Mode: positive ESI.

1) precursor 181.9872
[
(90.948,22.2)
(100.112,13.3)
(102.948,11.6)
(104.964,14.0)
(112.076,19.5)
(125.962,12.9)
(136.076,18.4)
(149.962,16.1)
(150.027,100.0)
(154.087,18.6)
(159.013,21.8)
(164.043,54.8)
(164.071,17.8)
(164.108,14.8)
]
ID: Likely inorganic or metal-containing ion. Eluted at 9.5 min.

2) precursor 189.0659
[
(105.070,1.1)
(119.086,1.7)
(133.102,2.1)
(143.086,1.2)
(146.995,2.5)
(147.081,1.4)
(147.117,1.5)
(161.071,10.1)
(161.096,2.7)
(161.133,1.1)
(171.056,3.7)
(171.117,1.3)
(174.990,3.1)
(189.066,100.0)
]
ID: Ion formula probably C10H9N2O2+. Eluted at 9.5 min.

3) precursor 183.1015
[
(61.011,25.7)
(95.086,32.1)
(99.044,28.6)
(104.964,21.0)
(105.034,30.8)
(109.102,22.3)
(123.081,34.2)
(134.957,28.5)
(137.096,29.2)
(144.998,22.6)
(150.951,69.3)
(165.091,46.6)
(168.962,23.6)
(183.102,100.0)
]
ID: Ion C10H15O3+, likely [M+H]+ of C10H14O3; structure open. Eluted at 9.5 min.

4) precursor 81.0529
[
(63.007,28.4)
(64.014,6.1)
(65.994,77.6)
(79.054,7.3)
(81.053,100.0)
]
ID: Ion formula probably C5H6N+. What was isolated is the M+1 isotope of that ion. Eluted at 9.7 min.

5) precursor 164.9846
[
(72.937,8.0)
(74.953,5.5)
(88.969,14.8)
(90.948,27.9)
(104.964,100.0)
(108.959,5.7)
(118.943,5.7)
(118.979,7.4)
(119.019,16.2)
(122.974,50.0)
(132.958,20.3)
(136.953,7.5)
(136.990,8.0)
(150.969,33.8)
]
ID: Probably not a sample metabolite as such: iron adduct ion, FeC3H9O4+. Eluted at 9.7 min.

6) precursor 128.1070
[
(55.055,16.2) C4H7+
(58.029,6.0) C2H4NO+
(68.050,6.4) C4H6N+
(69.034,5.6) C4H5O+
(69.070,25.0) C5H9+
(72.045,5.6) C3H6NO+
(82.065,8.0) C5H8N+
(83.049,5.7) C5H7O+
(83.086,31.5) C6H11+
(96.045,47.0)
(100.076,11.2) C5H10NO+
(110.060,9.7)
(111.044,38.2)
(128.107,100.0) C7H14NO+ (precursor)
]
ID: Ion C7H14NO+, likely [M+H]+ of C7H13NO; structure open. Eluted at 9.7 min.
Chance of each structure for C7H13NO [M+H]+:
  N-cycloheptylidenehydroxylamine, ON=C1CCCCCC1, p=16%
  Cyclohexanecarboxamide, NC(=O)C1CCCCC1, p=5%
  2,3-dimethylpent-3-enamide, CC=C(C)C(C)C(N)=O, p=5%
  other, p=74%

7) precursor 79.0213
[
(61.011,21.1) C2H5S+
(62.019,5.5)
(63.998,62.4)
(79.021,100.0) C2H7OS+ (precursor)
]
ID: C2H6OS, seen as [M+H]+; assigned to Dimethyl sulfoxide, C[S+](C)[O-]. Eluted at 9.6 min.
Chance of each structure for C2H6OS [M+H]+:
  Dimethyl sulfoxide, C[S+](C)[O-], p=90%
  other, p=10%

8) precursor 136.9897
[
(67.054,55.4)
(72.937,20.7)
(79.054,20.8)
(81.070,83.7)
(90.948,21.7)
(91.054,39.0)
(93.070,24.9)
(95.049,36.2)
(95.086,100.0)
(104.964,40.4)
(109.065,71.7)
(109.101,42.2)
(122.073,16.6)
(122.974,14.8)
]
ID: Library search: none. No formula scored well. Mass differences fit CH4O to 104.964, C2H6O to 90.948. Eluted at 9.7 min.

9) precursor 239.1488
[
(89.060,100.0) C4H9O2+ (piece *CCOCCO)
(133.086,28.2) C6H13O3+ (piece *CCOCCOCCO)
(224.964,6.0)
]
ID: [M+H]+ of C10H22O6, probably pentaethylene glycol, OCCOCCOCCOCCOCCO. Class: Organooxygen compounds. Eluted at 9.6 min.
Chance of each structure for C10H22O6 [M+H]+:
  pentaethylene glycol, OCCOCCOCCOCCOCCO, p=90%
  other, p=10%

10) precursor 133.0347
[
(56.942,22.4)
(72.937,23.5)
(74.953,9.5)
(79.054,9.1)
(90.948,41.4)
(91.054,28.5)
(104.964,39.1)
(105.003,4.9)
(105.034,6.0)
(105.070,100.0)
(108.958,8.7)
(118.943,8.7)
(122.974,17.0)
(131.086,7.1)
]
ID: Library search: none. No formula scored well. Eluted at 9.4 min.

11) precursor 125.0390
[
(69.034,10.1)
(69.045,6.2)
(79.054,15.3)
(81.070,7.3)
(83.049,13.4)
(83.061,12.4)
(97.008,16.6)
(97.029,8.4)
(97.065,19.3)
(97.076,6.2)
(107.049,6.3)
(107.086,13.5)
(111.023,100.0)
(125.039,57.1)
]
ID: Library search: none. No formula scored well. Mass differences fit C2H4 to 97.008. Eluted at 9.6 min.

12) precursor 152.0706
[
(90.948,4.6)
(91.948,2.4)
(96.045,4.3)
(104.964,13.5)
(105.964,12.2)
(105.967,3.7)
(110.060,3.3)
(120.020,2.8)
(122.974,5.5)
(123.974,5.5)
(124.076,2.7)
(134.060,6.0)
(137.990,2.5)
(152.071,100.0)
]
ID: Composition C8H10NO2+; not identified further. Eluted at 9.4 min.

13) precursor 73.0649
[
(55.055,100.0) C4H7+
(73.065,51.8) C4H9O+ (precursor)
]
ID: Ion C4H9O+, likely [M+H]+ of C4H8O; structure open. Class: Organooxygen compounds. Eluted at 9.5 min.
Chance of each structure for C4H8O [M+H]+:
  Butanone, CCC(C)=O, p=47%
  2-methylpropanal, CC(C)C=O, p=11%
  other, p=42%

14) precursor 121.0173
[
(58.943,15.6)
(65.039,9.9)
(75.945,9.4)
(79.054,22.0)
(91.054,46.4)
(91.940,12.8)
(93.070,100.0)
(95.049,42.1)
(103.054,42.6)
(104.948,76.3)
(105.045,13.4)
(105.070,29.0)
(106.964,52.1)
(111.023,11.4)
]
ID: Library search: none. No formula scored well. Eluted at 9.7 min.

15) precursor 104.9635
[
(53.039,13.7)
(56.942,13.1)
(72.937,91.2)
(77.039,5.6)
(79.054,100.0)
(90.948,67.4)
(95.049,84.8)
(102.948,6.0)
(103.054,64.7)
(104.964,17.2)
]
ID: Probably not a sample metabolite as such: iron adduct ion, FeCH5O2+. Eluted at 9.7 min.

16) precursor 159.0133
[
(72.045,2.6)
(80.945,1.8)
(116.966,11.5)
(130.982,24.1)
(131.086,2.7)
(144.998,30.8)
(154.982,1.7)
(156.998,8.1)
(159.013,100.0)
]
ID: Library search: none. No formula scored well. Mass differences fit C2H4 to 130.982, C3H6 to 116.966. Eluted at 9.6 min.

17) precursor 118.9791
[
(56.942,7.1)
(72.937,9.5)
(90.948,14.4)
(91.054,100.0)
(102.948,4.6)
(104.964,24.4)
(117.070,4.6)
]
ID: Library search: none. No formula scored well. Mass differences fit C2H4 to 90.948. Eluted at 9.8 min.

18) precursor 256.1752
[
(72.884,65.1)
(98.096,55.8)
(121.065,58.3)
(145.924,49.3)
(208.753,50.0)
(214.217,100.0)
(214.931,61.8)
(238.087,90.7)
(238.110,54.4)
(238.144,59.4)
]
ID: Composition C10H26NO6+; not identified further. A better scan would help confirm this. Eluted at 9.6 min.

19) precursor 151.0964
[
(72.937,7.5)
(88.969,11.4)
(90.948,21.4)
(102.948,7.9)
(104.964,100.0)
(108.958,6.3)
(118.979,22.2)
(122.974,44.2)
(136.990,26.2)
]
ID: Ion C6H15O4+, likely [M+H]+ of C6H14O4; structure open. Much of the strong signal is not assigned to this ion. Eluted at 9.7 min.

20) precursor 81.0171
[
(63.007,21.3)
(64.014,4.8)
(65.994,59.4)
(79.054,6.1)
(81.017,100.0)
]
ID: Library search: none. No formula scored well. Mass differences fit H2O to 63.007. Eluted at 9.7 min.

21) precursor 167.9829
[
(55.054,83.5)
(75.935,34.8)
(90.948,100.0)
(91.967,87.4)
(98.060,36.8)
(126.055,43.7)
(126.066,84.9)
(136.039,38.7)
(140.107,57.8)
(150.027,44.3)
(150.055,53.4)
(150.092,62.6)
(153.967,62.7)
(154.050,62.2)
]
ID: Likely inorganic or metal-containing ion. A better scan would help confirm this. Eluted at 9.5 min.

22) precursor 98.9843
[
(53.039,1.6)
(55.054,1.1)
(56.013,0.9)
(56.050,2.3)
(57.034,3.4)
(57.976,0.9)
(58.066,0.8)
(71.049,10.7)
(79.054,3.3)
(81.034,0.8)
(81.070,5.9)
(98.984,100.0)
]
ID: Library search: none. No formula scored well. Eluted at 9.5 min.

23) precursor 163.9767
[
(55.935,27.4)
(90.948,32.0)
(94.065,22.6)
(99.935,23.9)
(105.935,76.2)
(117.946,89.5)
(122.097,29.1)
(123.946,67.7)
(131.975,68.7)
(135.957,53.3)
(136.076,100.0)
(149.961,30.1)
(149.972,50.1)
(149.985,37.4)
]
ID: Likely inorganic or metal-containing ion. Eluted at 9.7 min.

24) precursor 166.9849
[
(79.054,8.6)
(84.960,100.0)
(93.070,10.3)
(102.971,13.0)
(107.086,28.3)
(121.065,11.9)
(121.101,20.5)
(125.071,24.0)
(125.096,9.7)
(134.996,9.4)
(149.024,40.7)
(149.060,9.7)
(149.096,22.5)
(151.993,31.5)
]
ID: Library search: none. No formula scored well. Eluted at 9.8 min.

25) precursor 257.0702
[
(155.069,4.2)
(181.072,17.5) C7H9N4O2+ (piece *n1cnc2c1c(=O)n(C)c(=O)n2C)
(193.072,7.6) C8H9N4O2+ (piece *Cn1cnc2c1c(=O)n(C)c(=O)n2C)
(194.080,100.0) C8H10N4O2+•
(211.083,22.2) C8H11N4O3+
(226.070,13.8)
(227.060,10.0) C8H11N4O2S+
]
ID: [M+H]+ of C9H12N4O3S, probably 1,3-dimethyl-7-(methylsulfinylmethyl)purine-2,6-dione, Cn1c(=O)c2c(ncn2C[S+](C)[O-])n(C)c1=O. Class: Imidazopyrimidines. Eluted at 9.5 min.
Chance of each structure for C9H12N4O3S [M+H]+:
  1,3-dimethyl-7-(methylsulfinylmethyl)purine-2,6-dione, Cn1c(=O)c2c(ncn2C[S+](C)[O-])n(C)c1=O, p=73%
  other, p=27%

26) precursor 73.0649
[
(53.039,5.2)
(55.055,100.0) C4H7+
(73.065,50.2) C4H9O+ (precursor)
]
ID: Ion C4H9O+, likely [M+H]+ of C4H8O; structure open. Class: Organooxygen compounds. Eluted at 9.6 min.
Chance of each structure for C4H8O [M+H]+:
  Butanone, CCC(C)=O, p=47%
  2-methylpropanal, CC(C)C=O, p=11%
  other, p=42%

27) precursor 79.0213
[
(61.011,21.4) C2H5S+
(62.019,5.1)
(63.998,63.3)
(79.021,100.0) C2H7OS+ (precursor)
]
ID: C2H6OS, seen as [M+H]+; assigned to Dimethyl sulfoxide, C[S+](C)[O-]. Eluted at 9.7 min.
Chance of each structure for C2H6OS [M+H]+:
  Dimethyl sulfoxide, C[S+](C)[O-], p=90%
  other, p=10%

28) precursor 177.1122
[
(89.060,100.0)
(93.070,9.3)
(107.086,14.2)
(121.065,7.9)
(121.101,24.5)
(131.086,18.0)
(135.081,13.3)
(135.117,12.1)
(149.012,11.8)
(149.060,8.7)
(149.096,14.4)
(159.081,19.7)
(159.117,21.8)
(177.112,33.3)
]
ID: The ion at 89.060 would be the monomer if this is a proton-bound dimer. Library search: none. No formula scored well. Small ions: 89.060 C4H9O2+. Eluted at 9.6 min.

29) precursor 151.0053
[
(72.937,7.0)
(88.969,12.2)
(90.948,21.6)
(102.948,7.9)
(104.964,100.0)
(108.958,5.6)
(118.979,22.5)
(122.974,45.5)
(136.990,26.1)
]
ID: Likely inorganic or metal-containing ion. Eluted at 9.7 min.

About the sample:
Instrument: Q Exactive HF
This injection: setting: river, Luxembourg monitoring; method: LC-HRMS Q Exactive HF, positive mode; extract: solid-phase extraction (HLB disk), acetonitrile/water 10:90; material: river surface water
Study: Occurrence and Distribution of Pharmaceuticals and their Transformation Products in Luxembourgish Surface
